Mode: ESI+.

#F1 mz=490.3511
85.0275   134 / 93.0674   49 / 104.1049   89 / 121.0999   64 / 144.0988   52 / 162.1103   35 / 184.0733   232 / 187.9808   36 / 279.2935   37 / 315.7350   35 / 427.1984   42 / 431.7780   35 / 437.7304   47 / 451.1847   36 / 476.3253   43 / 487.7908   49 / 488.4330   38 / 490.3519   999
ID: No confident formula. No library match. Observed at 480 s.

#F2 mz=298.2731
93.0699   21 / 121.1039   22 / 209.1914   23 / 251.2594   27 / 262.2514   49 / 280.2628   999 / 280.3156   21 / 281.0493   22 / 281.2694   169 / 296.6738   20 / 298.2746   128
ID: The ion is C18H36NO2+. This scan alone may not settle the call. (p = 0.97). Observed at 441 s.
Peak assignments: 262.2514 C18H32N+ (2 H2O lost); 280.2628 C18H34NO+ (H2O lost); 298.2746 C18H36NO2+ precursor

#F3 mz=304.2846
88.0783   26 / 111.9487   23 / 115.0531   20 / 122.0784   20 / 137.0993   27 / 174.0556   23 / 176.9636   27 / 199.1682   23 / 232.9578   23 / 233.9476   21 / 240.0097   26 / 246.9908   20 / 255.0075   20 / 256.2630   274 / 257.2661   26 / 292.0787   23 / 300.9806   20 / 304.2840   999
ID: Tentative composition C17H38NO3+. This scan alone may not settle the call. (p = 0.89). Observed at 433 s.
Peak assignments: 256.2630 C16H34NO+ (CH4O2 lost); 304.2840 C17H38NO3+ precursor

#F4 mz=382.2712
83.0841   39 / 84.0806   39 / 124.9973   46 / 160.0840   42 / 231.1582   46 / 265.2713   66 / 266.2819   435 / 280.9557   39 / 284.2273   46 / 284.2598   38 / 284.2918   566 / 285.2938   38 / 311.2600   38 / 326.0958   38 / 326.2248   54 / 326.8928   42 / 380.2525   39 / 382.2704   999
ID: Tentative composition C18H41NO5P+. Observed at 466 s.

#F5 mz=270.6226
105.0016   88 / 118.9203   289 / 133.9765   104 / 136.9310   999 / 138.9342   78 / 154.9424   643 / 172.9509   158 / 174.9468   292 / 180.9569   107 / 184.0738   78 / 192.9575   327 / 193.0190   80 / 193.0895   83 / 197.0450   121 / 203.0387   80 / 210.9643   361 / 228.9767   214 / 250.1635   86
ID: Likely inorganic or metal-containing ion. (p = 0.65). Observed at 489 s.

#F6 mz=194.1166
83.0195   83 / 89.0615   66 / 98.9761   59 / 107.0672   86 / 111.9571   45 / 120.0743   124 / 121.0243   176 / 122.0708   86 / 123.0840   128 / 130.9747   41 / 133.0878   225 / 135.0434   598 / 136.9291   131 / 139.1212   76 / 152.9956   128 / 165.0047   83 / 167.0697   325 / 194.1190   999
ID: Neutral losses: C3H9N to 135.0434. No confident formula. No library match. Observed at 446 s.

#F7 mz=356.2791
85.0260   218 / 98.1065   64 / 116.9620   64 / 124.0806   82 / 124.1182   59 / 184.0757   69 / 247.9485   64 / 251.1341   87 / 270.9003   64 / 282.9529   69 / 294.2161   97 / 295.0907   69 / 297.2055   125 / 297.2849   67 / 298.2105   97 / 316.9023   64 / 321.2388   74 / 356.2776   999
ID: Neutral losses: C3H9N to 297.2055. No confident formula. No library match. Observed at 428 s.

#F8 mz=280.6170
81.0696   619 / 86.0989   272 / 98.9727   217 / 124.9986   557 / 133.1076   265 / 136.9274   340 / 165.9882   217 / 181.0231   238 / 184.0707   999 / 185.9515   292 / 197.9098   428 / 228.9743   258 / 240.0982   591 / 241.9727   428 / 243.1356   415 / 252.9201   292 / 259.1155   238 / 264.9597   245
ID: Likely inorganic or metal-containing ion. This scan alone may not settle the call. (p = 0.64). Observed at 481 s.

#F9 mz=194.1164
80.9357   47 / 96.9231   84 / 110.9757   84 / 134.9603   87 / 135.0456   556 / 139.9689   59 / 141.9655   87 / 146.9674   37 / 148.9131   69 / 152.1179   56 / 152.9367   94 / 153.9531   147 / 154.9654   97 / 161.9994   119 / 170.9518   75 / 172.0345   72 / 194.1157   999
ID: Tentative composition C11H16NO2+. This scan alone may not settle the call. Observed at 479 s.

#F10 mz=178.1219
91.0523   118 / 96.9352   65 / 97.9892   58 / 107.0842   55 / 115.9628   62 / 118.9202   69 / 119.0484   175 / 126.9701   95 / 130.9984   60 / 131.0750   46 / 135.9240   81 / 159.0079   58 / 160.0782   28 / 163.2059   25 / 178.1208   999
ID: Tentative composition C11H16NO+. Observed at 456 s.

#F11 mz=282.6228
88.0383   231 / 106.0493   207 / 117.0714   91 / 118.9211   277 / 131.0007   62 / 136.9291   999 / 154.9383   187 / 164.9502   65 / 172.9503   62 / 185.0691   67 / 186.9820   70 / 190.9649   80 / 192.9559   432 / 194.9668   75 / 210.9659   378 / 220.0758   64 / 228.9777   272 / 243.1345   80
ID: Likely inorganic or metal-containing ion. (p = 0.80). Observed at 490 s.

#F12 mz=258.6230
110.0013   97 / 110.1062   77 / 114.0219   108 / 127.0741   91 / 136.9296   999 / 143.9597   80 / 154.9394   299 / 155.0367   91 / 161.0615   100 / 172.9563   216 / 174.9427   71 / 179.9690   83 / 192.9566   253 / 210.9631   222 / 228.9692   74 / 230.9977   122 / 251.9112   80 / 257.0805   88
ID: Likely inorganic or metal-containing ion. (p = 0.65). Observed at 487 s.

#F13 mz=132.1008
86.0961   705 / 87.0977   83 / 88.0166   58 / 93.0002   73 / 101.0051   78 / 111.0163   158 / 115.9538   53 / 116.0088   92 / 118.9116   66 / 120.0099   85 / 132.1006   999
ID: [M+H]+ of C6H13NO2; a weak lead is Leucine, CC(C)CC(N)C(=O)O or something close to it. Class: Carboxylic acids and derivatives. This scan alone may not settle the call. (p = 0.54). Observed at 459 s.
Peak assignments: 86.0961 C5H12N+ (CH2O2 lost); 132.1006 C6H14NO2+ precursor
Candidates for C6H13NO2 [M+H]+, with the chance of each: Leucine, CC(C)CC(N)C(=O)O: 0.54; Isoleucine, CCC(C)C(N)C(=O)O: 0.05; not listed: 0.41

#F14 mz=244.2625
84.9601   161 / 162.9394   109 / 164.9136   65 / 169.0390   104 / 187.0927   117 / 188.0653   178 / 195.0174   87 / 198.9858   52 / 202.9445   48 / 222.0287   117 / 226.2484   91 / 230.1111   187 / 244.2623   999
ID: Tentative composition C15H34NO+. Observed at 432 s.

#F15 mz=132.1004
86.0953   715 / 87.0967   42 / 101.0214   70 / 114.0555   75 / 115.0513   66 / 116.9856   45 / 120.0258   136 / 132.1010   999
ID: Neutral losses: CH2O2 to 86.0953. No confident formula. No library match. Observed at 424 s.

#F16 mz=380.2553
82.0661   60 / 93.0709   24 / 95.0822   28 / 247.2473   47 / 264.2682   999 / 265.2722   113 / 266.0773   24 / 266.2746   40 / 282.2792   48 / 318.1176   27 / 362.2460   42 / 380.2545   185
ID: The ion is C18H39NO5P+. This scan alone may not settle the call. Observed at 458 s.

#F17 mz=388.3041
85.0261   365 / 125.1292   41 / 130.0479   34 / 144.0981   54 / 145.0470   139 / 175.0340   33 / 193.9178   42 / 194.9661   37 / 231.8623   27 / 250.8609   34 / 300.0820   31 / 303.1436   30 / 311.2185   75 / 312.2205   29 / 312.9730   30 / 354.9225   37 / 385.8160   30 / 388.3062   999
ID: No confident formula. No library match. Observed at 429 s.

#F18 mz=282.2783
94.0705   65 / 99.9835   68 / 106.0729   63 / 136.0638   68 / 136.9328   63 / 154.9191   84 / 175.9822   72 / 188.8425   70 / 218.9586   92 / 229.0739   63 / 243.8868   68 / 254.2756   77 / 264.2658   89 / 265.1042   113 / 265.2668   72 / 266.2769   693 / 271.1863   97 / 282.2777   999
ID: Tentative composition C18H36NO+. Observed at 472 s.

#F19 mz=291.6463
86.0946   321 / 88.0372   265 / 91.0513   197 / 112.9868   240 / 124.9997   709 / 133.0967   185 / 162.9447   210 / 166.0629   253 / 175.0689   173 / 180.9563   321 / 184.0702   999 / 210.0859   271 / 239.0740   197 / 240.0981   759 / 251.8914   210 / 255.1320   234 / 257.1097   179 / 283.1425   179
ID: No confident formula. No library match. Observed at 485 s.

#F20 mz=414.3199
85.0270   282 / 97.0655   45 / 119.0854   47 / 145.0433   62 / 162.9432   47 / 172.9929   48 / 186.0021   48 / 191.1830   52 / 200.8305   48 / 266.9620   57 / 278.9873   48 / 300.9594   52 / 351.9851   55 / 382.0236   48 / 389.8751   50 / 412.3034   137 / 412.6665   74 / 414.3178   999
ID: Tentative composition C23H44NO5+. This scan alone may not settle the call. Observed at 444 s.

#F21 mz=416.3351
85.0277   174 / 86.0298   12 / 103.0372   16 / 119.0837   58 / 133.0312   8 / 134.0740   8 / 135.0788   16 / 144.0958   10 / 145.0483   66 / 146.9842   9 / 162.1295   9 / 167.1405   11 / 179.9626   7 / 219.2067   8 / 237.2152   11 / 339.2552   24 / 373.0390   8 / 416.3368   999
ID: The ion is C23H46NO5+. Class: Fatty Acyls. This scan alone may not settle the call. (p = 0.98). Observed at 471 s.
Peak assignments: 85.0277 C4H5O2+; 135.0788 C9H11O+; 145.0483 C6H9O4+; 416.3368 C23H46NO5+ precursor

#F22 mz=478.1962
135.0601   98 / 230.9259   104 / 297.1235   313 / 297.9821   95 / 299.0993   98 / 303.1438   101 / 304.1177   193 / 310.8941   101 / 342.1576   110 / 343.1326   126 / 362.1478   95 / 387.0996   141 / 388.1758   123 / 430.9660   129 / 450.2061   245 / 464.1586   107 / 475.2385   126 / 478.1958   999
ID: Tentative composition C26H28N3O6+. This scan alone may not settle the call. Observed at 426 s.

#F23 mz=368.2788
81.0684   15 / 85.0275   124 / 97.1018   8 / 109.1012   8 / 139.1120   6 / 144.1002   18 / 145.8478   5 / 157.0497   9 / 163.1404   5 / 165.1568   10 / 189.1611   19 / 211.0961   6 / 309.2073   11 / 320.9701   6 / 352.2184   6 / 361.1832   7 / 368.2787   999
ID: The ion is C21H38NO4+. This scan alone may not settle the call. (p = 0.97). Observed at 426 s.
Peak assignments: 85.0275 C4H5O2+; 109.1012 C8H13+; 139.1120 C9H15O+; 144.1002 C7H14NO2+; 211.0961 C11H15O4+; 368.2787 C21H38NO4+ precursor

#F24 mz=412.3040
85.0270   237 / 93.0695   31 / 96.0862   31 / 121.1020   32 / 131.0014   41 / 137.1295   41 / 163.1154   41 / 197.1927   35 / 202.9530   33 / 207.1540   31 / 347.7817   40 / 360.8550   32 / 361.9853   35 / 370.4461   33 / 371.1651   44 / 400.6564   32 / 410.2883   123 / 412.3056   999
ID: Tentative composition C23H42NO5+. Observed at 422 s.

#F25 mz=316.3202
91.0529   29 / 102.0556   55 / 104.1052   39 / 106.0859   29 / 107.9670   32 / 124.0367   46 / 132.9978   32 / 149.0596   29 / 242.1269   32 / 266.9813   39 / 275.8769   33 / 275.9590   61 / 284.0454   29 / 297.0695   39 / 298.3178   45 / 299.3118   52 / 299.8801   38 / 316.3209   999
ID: Tentative composition C19H42NO2+. Observed at 478 s.

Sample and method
Species: Mus musculus
Mass spectrometer: maXis
Health: autism spectrum disorder model
Data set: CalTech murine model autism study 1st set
